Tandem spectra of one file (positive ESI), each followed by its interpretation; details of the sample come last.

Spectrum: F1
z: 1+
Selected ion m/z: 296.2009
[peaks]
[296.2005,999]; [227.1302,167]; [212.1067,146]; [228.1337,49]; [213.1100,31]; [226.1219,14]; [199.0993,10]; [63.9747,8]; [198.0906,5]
No confident match or formula. RT 3.9 min.

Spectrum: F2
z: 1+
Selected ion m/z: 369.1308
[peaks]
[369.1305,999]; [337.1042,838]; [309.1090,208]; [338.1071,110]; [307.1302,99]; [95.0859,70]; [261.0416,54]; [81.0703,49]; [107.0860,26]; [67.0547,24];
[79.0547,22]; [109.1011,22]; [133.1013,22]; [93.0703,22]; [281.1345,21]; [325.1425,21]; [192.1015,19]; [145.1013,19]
Fragments with one fitting formula: 95.0859 C7H11+, 81.0703 C6H9+. RT 3.8 min.

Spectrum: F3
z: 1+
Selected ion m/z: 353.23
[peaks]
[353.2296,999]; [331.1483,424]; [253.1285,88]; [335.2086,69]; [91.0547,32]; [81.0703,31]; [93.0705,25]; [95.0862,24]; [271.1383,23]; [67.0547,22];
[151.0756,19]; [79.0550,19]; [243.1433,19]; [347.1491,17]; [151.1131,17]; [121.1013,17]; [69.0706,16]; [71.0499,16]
Fragments with one fitting formula: 95.0862 C7H11+, 93.0705 C7H9+, 91.0547 C7H7+, 81.0703 C6H9+, 67.0547 C5H7+. RT 3.8 min.

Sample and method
Source: Euphorbiaceae
Mass spectrometer: Q-Exactive Plus
Preparation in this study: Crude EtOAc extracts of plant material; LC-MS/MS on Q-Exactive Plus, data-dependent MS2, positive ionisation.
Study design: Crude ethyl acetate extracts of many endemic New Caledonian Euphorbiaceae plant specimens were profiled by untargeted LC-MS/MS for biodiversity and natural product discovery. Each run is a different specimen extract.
Setting: New Caledonia
Material: plant crude extract
Method: Q-Exactive Plus, ddMS2, positive mode
Extract: ethyl acetate
Project: New Caledonian Euphorbiaceae part2
Accession: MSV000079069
